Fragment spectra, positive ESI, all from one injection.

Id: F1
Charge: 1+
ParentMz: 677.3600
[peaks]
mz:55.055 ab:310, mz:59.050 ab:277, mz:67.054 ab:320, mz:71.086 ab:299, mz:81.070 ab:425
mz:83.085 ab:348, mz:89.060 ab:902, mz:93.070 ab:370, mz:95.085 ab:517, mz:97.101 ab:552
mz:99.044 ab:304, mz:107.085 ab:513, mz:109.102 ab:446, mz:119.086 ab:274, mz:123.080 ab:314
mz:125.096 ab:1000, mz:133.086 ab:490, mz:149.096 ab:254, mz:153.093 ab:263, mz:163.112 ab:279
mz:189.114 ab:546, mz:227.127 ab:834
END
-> Low-mass fragments fit 119.086 C9H11+, 109.102 C8H13+, 107.085 C8H11+, 97.101 C7H13+, 95.085 C7H11+, 93.070 C7H9+, 89.060 C4H9O2+, 83.085 C6H11+, 81.070 C6H9+, 71.086 C5H11+, 67.054 C5H7+, 59.050 C3H7O+, 55.055 C4H7+. Commonly read as 89.060 (polyethylene glycol unit), though other structures fit. Formula: undetermined. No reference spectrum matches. Eluted at 5.1 min.

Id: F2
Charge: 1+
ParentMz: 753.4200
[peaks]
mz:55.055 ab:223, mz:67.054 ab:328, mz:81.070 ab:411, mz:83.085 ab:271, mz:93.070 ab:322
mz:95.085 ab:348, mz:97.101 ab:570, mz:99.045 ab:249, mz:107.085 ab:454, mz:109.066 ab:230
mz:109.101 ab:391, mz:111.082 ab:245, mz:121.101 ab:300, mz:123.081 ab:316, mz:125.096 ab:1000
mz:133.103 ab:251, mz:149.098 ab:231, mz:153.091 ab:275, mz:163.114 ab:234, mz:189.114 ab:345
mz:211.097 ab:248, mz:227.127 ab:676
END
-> Low-mass fragments fit 121.101 C9H13+, 111.082 C7H11O+, 109.101 C8H13+, 109.066 C7H9O+, 107.085 C8H11+, 99.045 C5H7O2+, 97.101 C7H13+, 95.085 C7H11+, 93.070 C7H9+, 83.085 C6H11+, 81.070 C6H9+, 67.054 C5H7+, 55.055 C4H7+. Formula: undetermined. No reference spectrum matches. Eluted at 5.1 min.

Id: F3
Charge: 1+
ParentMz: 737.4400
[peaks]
mz:55.055 ab:245 [C4H7+], mz:67.054 ab:367 [C5H7+], mz:79.055 ab:214 [C6H7+], mz:81.070 ab:408 [C6H9+], mz:83.086 ab:299 [C6H11+]
mz:93.071 ab:305 [C7H9+], mz:95.085 ab:456 [C7H11+], mz:97.066 ab:201 [C6H9O+], mz:97.101 ab:579 [C7H13+], mz:107.086 ab:493 [C8H11+]
mz:109.066 ab:236 [C7H9O+], mz:109.101 ab:404 [C8H13+], mz:111.081 ab:228 [C7H11O+], mz:119.087 ab:233 [C9H11+], mz:121.102 ab:240 [C9H13+]
mz:123.080 ab:292, mz:125.096 ab:1000, mz:133.103 ab:253, mz:163.113 ab:224, mz:189.112 ab:588 [C9H17O4+]
mz:227.128 ab:815 [C12H19O4+], mz:737.430 ab:578
END
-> Tentative composition C40H65O12+. This scan alone may not settle the call. Eluted at 5.1 min.

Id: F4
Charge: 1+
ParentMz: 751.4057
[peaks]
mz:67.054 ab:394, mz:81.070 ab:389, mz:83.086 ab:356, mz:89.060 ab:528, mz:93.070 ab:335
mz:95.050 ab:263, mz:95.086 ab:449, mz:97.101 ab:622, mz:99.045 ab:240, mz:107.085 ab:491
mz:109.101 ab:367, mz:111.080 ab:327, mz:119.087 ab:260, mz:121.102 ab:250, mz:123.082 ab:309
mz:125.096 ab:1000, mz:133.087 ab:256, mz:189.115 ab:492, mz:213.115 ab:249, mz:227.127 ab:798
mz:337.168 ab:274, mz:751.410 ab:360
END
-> Low-mass fragments fit 121.102 C9H13+, 109.101 C8H13+, 107.085 C8H11+, 99.045 C5H7O2+, 97.101 C7H13+, 95.086 C7H11+, 95.050 C6H7O+, 93.070 C7H9+, 89.060 C4H9O2+, 83.086 C6H11+, 81.070 C6H9+, 67.054 C5H7+. Commonly read as 89.060 (polyethylene glycol unit), though other structures fit. Formula: undetermined. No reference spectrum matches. Eluted at 5.0 min.

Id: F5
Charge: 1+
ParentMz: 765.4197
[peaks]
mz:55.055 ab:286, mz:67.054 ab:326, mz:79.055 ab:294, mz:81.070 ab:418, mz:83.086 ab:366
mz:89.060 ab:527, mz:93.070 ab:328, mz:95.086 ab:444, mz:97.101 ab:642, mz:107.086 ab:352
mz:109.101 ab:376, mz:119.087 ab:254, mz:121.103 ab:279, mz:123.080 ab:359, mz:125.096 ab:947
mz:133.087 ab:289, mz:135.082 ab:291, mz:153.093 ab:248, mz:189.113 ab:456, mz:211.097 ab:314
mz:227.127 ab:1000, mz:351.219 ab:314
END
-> Low-mass fragments fit 121.103 C9H13+, 107.086 C8H11+, 97.101 C7H13+, 95.086 C7H11+, 93.070 C7H9+, 89.060 C4H9O2+, 83.086 C6H11+, 81.070 C6H9+, 79.055 C6H7+, 67.054 C5H7+, 55.055 C4H7+. Commonly read as 89.060 (polyethylene glycol unit), though other structures fit. Formula: undetermined. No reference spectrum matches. Eluted at 5.1 min.

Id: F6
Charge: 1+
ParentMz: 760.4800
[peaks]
mz:67.054 ab:163 [C5H7+], mz:81.070 ab:150 [C6H9+], mz:83.086 ab:174 [C6H11+], mz:93.070 ab:143 [C7H9+], mz:95.085 ab:166 [C7H11+]
mz:97.101 ab:435 [C7H13+], mz:107.085 ab:221 [C8H11+], mz:109.101 ab:162 [C8H13+], mz:123.082 ab:125, mz:125.096 ab:637
mz:153.091 ab:139 [C9H13O2+], mz:171.102 ab:124 [C9H15O3+], mz:184.073 ab:128, mz:189.112 ab:490 [C9H17O4+], mz:193.122 ab:138 [C12H17O2+]
mz:227.127 ab:1000 [C12H19O4+], mz:228.131 ab:120, mz:245.138 ab:147 [C12H21O5+], mz:275.200 ab:143 [C18H27O2+], mz:293.210 ab:218 [C18H29O3+]
mz:397.222 ab:160 [C21H33O7+], mz:415.232 ab:212 [C21H35O8+]
END
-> C39H70NO13+; most likely C39H66O13 as [M+NH4]+. No structure assigned. This scan alone may not settle the call. Eluted at 5.1 min.

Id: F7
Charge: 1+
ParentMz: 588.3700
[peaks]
mz:55.055 ab:229 [C4H7+], mz:59.050 ab:1000 [C3H7O+], mz:67.054 ab:204 [C5H7+], mz:71.049 ab:194 [C4H7O+], mz:81.070 ab:257 [C6H9+]
mz:83.049 ab:182 [C5H7O+], mz:83.085 ab:248 [C6H11+], mz:85.065 ab:171 [C5H9O+], mz:89.060 ab:220 [C4H9O2+], mz:93.070 ab:232 [C7H9+]
mz:95.085 ab:275 [C7H11+], mz:97.101 ab:420 [C7H13+], mz:107.085 ab:412 [C8H11+], mz:109.101 ab:254 [C8H13+], mz:111.080 ab:170 [C7H11O+]
mz:123.080 ab:171, mz:125.096 ab:816, mz:143.107 ab:225 [C8H15O2+], mz:189.112 ab:393 [C9H17O4+], mz:227.127 ab:746 [C12H19O4+]
mz:245.137 ab:243 [C12H21O5+], mz:401.230 ab:173
END
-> C30H54NO10+; most likely C30H50O10 as [M+NH4]+. No structure assigned. This scan alone may not settle the call. Eluted at 5.1 min.

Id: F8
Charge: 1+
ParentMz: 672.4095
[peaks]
mz:57.070 ab:212 [C4H9+], mz:67.054 ab:227 [C5H7+], mz:71.086 ab:267 [C5H11+], mz:81.070 ab:386 [C6H9+], mz:83.085 ab:277 [C6H11+]
mz:93.070 ab:244 [C7H9+], mz:95.049 ab:207 [C6H7O+], mz:95.085 ab:495 [C7H11+], mz:97.101 ab:312 [C7H13+], mz:99.044 ab:208 [C5H7O2+]
mz:107.085 ab:375 [C8H11+], mz:109.101 ab:374 [C8H13+], mz:121.101 ab:193 [C9H13+], mz:123.080 ab:210, mz:125.096 ab:496
mz:133.101 ab:198 [C10H13+], mz:189.115 ab:252, mz:227.127 ab:425 [C12H19O4+], mz:239.240 ab:219, mz:313.272 ab:1000 [C19H37O3+]
mz:331.283 ab:289 [C19H39O4+], mz:447.356 ab:199
END
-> Tentative composition C31H62NO14+. This scan alone may not settle the call. Eluted at 5.1 min.

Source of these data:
Organism: Homo sapiens
Mass spectrometer: Q Exactive
Preparation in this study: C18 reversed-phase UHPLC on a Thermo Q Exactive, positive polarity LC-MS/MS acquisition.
Sample: method: C18 RP-UHPLC, positive mode, Q Exactive; material: feces
Title: ONR HumanStudy
